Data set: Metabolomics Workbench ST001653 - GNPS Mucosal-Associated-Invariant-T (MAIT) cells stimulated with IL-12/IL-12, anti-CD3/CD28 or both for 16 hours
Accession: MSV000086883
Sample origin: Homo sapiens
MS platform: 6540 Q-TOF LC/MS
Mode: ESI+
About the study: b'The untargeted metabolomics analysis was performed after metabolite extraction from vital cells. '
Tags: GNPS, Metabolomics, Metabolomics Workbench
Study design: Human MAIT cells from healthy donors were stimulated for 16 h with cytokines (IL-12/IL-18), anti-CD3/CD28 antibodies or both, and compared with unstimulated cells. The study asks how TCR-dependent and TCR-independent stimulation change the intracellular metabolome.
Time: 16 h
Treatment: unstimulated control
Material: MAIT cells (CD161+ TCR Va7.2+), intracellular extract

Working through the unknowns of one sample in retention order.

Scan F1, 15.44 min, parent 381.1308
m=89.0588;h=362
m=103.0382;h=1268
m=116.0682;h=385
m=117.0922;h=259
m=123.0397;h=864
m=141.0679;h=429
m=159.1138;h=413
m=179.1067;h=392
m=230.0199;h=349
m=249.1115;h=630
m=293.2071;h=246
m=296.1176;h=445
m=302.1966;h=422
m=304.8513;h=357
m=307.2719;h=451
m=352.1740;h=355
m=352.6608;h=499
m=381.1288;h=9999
Best ion formula, uncertain: C20H22NaO6+.

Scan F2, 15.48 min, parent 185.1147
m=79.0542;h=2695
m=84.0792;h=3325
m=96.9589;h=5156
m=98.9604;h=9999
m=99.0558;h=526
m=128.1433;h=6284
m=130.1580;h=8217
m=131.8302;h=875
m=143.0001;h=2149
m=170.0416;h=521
Formula: undetermined. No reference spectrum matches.

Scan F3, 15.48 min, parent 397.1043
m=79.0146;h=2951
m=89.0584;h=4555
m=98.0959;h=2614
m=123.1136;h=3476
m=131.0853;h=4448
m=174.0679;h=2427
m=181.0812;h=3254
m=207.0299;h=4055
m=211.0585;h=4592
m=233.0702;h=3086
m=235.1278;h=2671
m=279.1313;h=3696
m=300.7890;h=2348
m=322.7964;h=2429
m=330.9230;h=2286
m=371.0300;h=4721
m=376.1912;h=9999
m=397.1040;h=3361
Small ions: 131.0853 C10H11+, 98.0959 C6H12N+. Formula: undetermined. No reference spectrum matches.

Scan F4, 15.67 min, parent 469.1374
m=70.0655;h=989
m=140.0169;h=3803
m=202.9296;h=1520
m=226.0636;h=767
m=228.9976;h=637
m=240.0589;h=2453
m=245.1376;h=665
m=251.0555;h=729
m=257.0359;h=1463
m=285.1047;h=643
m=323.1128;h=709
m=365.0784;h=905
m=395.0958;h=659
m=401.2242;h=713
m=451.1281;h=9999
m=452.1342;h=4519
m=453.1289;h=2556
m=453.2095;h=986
Neutral losses: H2O to 451.1281. Small ions: 70.0655 C4H8N+. Ranked ion formulas (unconfirmed): C19H25N4O8S+ (74% of fragment height). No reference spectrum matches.

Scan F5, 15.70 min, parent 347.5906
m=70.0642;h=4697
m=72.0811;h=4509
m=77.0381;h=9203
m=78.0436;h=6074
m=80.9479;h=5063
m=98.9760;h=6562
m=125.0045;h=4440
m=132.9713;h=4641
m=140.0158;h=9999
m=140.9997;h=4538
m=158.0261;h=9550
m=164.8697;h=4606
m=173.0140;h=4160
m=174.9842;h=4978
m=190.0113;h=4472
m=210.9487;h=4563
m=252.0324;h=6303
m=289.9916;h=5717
Small ions: 77.0381 C6H5+, 72.0811 C4H10N+, 70.0642 C4H8N+. Commonly read as 70.0642 (proline immonium), though other structures fit. Formula: undetermined. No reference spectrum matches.

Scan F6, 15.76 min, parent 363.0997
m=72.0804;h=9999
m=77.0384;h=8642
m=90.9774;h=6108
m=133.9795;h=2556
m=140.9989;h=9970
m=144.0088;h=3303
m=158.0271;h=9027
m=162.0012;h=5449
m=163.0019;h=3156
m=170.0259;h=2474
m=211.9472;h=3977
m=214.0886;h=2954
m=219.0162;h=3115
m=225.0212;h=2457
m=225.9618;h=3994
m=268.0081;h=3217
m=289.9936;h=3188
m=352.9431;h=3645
Small ions: 77.0384 C6H5+, 72.0804 C4H10N+. Formula: undetermined. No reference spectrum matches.

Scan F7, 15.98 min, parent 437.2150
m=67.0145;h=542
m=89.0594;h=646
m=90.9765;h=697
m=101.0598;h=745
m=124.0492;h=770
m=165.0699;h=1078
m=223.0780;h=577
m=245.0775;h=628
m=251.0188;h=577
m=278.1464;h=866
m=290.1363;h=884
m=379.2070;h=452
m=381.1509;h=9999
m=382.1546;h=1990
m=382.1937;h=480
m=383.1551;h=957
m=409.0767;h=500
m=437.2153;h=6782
Neutral losses: C4H8 to 381.1509. Small ions: 101.0598 C5H9O2+, 89.0594 C4H9O2+. Formula: undetermined. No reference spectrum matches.

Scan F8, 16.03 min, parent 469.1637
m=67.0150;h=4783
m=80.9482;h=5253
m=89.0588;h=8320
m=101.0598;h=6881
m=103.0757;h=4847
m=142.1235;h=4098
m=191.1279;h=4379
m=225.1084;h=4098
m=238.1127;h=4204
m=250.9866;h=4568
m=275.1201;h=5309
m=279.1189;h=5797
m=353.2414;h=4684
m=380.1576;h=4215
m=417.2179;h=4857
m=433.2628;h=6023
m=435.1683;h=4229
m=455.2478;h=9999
Small ions: 103.0757 C5H11O2+, 101.0598 C5H9O2+, 89.0588 C4H9O2+. Commonly read as 89.0588 (polyethylene glycol unit), though other structures fit. Formula: undetermined. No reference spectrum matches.

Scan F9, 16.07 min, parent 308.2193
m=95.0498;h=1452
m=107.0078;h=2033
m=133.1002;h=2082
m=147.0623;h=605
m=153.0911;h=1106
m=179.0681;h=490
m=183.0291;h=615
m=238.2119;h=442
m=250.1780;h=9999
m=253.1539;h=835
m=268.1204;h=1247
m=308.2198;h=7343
Small ions: 133.1002 C10H13+, 95.0498 C6H7O+. Formula: undetermined. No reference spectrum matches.

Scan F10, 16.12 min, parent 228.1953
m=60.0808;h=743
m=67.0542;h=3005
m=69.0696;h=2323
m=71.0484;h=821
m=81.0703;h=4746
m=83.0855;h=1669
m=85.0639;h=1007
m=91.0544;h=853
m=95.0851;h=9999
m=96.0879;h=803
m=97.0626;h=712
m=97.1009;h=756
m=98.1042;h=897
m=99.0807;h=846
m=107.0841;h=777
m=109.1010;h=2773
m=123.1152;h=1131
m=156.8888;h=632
C13H26NO2+; most likely C13H22O2 as [M+NH4]+. No structure assigned.

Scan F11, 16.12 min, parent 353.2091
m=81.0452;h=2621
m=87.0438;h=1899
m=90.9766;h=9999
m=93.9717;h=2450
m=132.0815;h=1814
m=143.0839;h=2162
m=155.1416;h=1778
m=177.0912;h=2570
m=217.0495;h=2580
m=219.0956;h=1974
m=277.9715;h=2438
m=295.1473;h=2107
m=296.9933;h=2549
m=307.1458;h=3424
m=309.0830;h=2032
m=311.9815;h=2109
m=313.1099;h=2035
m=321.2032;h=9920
Small ions: 87.0438 C4H7O2+, 81.0452 C4H5N2+. Formula: undetermined. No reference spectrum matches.

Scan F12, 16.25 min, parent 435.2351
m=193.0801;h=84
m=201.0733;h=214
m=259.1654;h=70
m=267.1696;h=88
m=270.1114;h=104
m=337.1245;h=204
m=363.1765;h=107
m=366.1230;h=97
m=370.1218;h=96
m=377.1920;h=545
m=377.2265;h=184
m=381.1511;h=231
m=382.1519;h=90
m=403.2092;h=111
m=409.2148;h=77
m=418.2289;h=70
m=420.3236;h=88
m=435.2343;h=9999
Neutral losses: CH4O to 403.2092. Best ion formula, uncertain: C22H36NaO7+.

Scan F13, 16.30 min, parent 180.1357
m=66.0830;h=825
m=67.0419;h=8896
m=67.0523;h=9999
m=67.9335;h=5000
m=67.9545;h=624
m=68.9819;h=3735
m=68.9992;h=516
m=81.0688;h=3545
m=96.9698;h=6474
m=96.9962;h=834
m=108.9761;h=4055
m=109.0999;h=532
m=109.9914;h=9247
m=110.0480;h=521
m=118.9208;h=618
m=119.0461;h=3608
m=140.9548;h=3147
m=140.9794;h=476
Best ion formula, uncertain: C9H19NNaO+. Another ion of the same compound would help confirm this. Much of the strong signal is not assigned to this ion.

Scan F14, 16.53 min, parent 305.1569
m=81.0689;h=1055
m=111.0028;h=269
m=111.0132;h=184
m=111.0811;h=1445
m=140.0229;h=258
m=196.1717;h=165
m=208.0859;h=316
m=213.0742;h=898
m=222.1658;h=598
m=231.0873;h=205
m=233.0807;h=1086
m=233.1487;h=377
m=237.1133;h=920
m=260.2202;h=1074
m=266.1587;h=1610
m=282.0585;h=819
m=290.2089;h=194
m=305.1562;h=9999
Small ions: 111.0811 C7H11O+, 81.0689 C6H9+. Formula: undetermined. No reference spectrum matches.

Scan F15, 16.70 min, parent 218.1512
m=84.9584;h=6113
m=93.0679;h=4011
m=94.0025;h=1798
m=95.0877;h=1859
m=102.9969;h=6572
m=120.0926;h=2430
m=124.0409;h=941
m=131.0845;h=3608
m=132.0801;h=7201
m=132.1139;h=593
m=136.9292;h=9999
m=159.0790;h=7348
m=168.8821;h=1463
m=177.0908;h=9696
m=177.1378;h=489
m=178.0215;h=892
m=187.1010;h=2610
Composition C12H21NNaO+; not identified further. Another ion of the same compound would help confirm this. Much of the strong signal is not assigned to this ion.
